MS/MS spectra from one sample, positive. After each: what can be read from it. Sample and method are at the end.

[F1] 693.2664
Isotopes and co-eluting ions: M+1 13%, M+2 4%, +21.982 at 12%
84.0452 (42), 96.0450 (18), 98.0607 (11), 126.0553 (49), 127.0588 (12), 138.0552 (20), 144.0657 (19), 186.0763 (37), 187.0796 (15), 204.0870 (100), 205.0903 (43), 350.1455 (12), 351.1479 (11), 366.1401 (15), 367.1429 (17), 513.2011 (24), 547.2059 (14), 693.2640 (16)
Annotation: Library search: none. Formula: undetermined. Mass differences fit C6H10O4 to 547.2059, C6H12O6 to 513.2011. By mass alone: 144.0657 C6H10NO3+, 98.0607 C5H8NO+, 96.0450 C5H6NO+, 84.0452 C4H6NO+. Commonly read as 84.0452 (glutamate or glutamine fragment), though other structures fit. Elutes at 790 s.

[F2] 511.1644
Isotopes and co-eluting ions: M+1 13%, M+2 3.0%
58.9316 (1), 77.8748 (1), 77.8802 (1), 77.8956 (1), 77.9007 (1), 77.9386 (1), 85.0859 (1), 85.1128 (1), 85.1190 (1), 89.1112 (1), 89.1194 (1), 89.1265 (1), 300.3133 (2), 300.3568 (6), 365.1050 (10, C12H22NaO11+), 382.7379 (1), 511.1643 (100, C18H32NaO15+ precursor)
Annotation: Composition C18H32NaO15+; not identified further. A better scan would help confirm this. (p = 0.92). Elutes at 800 s.

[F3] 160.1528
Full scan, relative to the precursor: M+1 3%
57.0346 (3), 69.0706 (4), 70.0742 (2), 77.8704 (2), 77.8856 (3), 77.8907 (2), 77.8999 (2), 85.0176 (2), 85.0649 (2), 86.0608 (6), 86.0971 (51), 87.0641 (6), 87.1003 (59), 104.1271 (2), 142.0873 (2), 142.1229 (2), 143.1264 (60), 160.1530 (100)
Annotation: Composition C8H19N2O+; not identified further. What was isolated is the M+1 isotope of that ion. Elutes at 821 s.

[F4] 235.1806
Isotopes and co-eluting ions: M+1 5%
58.0660 (6, C3H8N+), 86.0971 (100, C5H12N+), 235.1808 (47, C14H23N2O+ precursor)
Annotation: C14H23N2O+; most likely C14H22N2O as [M+H]+. No structure assigned. (p = 0.99). Elutes at 837 s.

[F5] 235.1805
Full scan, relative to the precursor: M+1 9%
58.0661 (6, C3H8N+), 86.0972 (100, C5H12N+), 235.1809 (45, C14H23N2O+ precursor)
Annotation: C14H23N2O+; most likely C14H22N2O as [M+H]+. No structure assigned. (p = 0.99). Elutes at 914 s.

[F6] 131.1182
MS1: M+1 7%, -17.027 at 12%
60.0453 (3), 72.0452 (10, C3H6NO+ (C3H9N lost)), 72.0816 (51, C4H10N+ (C2H5NO lost)), 114.0918 (100, C6H12NO+ (NH3 lost)), 131.1182 (23, C6H15N2O+ precursor)
Annotation: Tentatively N-acetylputrescine, CC(=O)NCCCCN (C6H14N2O, [M+H]+). Likely class: Carboximidic acids and derivatives. (p = 0.53). Elutes at 930 s.
Candidates for C6H14N2O [M+H]+, with the chance of each: N-acetylputrescine, CC(=O)NCCCCN: 0.53; other: 0.47

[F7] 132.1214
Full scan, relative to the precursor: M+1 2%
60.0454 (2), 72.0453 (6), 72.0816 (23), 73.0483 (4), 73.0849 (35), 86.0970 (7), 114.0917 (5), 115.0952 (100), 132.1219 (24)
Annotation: Composition C6H15N2O+; not identified further. What was isolated is the M+1 isotope of that ion. Elutes at 931 s.

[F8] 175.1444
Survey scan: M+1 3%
56.0503 (4), 67.0552 (6, C5H7+), 84.0815 (100, C5H10N+ (C3H9NO2 lost)), 85.0653 (2), 130.0865 (78, C6H12NO2+ (C2H7N lost)), 130.1228 (12, C7H16NO+ (CH3NO lost)), 158.1180 (4), 175.1442 (96, C8H19N2O2+ precursor)
Annotation: [M+H]+ of C8H18N2O2, probably N6,N6-Dimethyllysine, CN(C)CCCCC(N)C(=O)O. Likely class: Carboxylic acids and derivatives. (p = 0.78). Elutes at 966 s.
Candidates for C8H18N2O2 [M+H]+, with the chance of each: N6,N6-Dimethyllysine, CN(C)CCCCC(N)C(=O)O: 0.78; other: 0.22

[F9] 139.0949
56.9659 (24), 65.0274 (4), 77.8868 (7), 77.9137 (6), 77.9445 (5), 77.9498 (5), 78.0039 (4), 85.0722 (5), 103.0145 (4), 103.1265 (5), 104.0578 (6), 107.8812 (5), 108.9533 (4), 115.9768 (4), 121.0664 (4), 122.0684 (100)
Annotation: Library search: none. Formula candidates: C4H12N4Na+ (22% of fragment height). Mass differences fit NH3 to 122.0684. The spectrum may be mixed. Elutes at 991 s.

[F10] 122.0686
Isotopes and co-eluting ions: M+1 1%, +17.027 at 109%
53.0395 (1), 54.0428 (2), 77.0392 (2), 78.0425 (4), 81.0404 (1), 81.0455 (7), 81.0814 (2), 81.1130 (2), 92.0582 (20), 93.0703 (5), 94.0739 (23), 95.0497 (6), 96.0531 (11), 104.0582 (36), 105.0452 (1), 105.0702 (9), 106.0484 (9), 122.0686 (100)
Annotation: Best ion formula, uncertain: C8H9O+. What was isolated is the M+1 isotope of that ion. Elutes at 992 s.

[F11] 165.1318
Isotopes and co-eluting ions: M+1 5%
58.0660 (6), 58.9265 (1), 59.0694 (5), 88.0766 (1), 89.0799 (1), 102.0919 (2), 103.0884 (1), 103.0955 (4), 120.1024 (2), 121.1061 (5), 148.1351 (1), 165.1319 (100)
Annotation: Composition C7H18NO3+; not identified further. What was isolated is the M+1 isotope of that ion. Elutes at 1025 s.

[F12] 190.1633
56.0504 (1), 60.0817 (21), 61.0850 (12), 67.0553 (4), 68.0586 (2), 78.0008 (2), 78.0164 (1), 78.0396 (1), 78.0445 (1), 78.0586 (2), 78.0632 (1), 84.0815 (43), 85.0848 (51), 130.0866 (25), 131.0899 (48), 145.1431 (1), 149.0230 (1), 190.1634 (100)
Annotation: Composition C9H21N2O2+; not identified further. What was isolated is the M+1 isotope of that ion. Elutes at 1029 s.

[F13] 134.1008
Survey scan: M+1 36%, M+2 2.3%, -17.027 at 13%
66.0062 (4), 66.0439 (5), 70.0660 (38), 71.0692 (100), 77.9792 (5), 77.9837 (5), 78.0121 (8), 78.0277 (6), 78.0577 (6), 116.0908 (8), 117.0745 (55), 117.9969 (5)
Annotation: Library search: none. Formula: undetermined. Mass differences fit NH3 to 117.0745. Elutes at 1046 s.

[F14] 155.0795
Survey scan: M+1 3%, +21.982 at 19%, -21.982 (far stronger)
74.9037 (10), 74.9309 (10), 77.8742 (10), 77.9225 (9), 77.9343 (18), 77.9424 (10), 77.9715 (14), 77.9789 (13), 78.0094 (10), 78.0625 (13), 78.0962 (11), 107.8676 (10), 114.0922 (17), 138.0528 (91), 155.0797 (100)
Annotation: Best ion formula, uncertain: C5H12N2NaO2+. A better scan would help confirm this. Elutes at 1047 s.

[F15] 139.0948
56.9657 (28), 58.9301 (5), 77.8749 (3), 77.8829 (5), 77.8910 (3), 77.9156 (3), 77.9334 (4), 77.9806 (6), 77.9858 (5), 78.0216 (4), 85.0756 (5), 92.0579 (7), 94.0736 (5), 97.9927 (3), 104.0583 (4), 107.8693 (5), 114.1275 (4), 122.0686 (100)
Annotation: Best ion formula, uncertain: C8H12NO+. What was isolated is the M+1 isotope of that ion. The spectrum may be mixed. Elutes at 1067 s.

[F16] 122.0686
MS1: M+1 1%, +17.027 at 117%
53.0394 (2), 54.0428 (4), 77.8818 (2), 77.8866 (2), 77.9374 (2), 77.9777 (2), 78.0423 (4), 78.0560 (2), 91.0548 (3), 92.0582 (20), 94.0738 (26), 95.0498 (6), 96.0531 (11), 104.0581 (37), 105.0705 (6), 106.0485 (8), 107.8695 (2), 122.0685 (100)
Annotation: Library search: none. Formula: undetermined. Mass differences fit H2O to 104.0581, CO to 94.0738, CH2O to 92.0582. By mass alone: 53.0394 C4H5+. Elutes at 1069 s.

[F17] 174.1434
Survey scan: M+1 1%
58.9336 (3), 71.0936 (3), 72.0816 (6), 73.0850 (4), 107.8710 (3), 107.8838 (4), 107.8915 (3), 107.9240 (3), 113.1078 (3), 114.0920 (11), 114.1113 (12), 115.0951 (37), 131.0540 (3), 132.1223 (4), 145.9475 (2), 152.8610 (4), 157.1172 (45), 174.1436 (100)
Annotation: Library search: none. Formula: undetermined. Mass differences fit NH3 to 157.1172. Elutes at 1089 s.

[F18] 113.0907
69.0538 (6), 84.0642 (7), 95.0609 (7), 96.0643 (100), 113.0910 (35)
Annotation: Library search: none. Formula: undetermined. Mass differences fit NH3 to 96.0643. Elutes at 1101 s.

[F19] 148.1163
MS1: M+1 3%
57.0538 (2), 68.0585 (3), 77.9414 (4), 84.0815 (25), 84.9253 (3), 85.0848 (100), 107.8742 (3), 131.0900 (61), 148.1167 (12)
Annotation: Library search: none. Formula: undetermined. Mass differences fit NH3 to 131.0900. Elutes at 1146 s.

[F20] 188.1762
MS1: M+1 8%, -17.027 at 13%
58.0659 (7, C3H8N+), 72.0457 (2), 72.0816 (62, C4H10N+), 74.9035 (2), 74.9454 (2), 77.8707 (2), 77.9465 (2), 78.1016 (3), 78.1062 (3), 84.0815 (10, C5H10N+), 86.0971 (2), 100.0763 (33, C5H10NO+ (C4H12N2 lost)), 107.8840 (2), 114.0920 (4, C6H12NO+ (C3H10N2 lost)), 117.1028 (12, C5H13N2O+ (C4H9N lost)), 171.1495 (44, C9H19N2O+ (NH3 lost)), 172.1253 (2), 188.1759 (100, C9H22N3O+ precursor)
Annotation: [M+H]+ of C9H21N3O; probably N8-Acetylspermidine, CC(=O)NCCCCNCCCN or a near isomer. Likely class: Carboximidic acids and derivatives. (p = 0.71). Elutes at 1170 s.
Candidates for C9H21N3O [M+H]+, with the chance of each: N1-Acetylspermidine, CC(=O)NCCCNCCCCN: 0.30; N8-Acetylspermidine, CC(=O)NCCCCNCCCN: 0.06; other: 0.64

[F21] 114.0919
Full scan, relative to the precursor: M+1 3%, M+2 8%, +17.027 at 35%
68.0502 (4, C4H6N+ (C2H6O lost)), 69.0706 (4, C5H9+ (CH3NO lost)), 77.9402 (1), 79.0549 (7, C6H7+ (H2O + NH3 lost)), 80.9256 (1), 96.0644 (2), 96.0815 (6, C6H10N+ (H2O lost)), 97.0612 (2), 97.0675 (8), 107.8778 (1), 114.0919 (100, C6H12NO+ precursor)
Annotation: C6H12NO+; most likely C6H11NO as [M+H]+. No structure assigned. (p = 0.87). Elutes at 1175 s.
Candidates, with the chance of each: Caprolactam, OC1=NCCCCC1 as [M+H]+: 0.46; Aminocaproic acid, NCCCCCC(=O)O as [M+H-H2O]+: 0.07; Cyclohexanone oxime, ON=C1CCCCC1 as [M+H]+: 0.03; other: 0.44

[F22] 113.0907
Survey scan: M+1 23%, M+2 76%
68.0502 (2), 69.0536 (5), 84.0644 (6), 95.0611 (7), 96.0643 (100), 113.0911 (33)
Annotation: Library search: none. Formula: undetermined. Mass differences fit NH3 to 96.0643. Elutes at 1178 s.

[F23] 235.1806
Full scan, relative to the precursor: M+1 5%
58.0661 (6, C3H8N+), 86.0971 (100, C5H12N+), 235.1807 (46, C14H23N2O+ precursor)
Annotation: C14H23N2O+; most likely C14H22N2O as [M+H]+. No structure assigned. (p = 0.99). Elutes at 1185 s.

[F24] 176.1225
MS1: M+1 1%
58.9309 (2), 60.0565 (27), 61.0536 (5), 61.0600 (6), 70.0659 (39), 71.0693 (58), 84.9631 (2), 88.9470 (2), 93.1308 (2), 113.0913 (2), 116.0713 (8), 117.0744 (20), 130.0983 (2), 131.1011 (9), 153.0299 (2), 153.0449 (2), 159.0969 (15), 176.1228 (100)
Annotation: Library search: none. Formula: undetermined. Mass differences fit NH3 to 159.0969, CH3NO to 131.1011. By mass alone: 70.0659 C4H8N+. Commonly read as 70.0659 (proline immonium), though other structures fit. Elutes at 1207 s.

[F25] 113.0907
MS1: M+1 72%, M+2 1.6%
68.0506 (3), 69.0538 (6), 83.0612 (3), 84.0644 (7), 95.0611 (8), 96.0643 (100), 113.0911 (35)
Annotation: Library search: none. Formula: undetermined. Mass differences fit NH3 to 96.0643. Elutes at 1255 s.

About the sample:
Species: Homo sapiens
MS platform: Thermo Q Exactive HF hybrid Orbitrap
Sample metadata: time: infancy; clinical group: peanut allergic; material: feces; allergic infant: Allergic infant; chromatography: HILIC; SeQuant ZIC-pHILIC (150 x 2.1 mm,5um)
Title: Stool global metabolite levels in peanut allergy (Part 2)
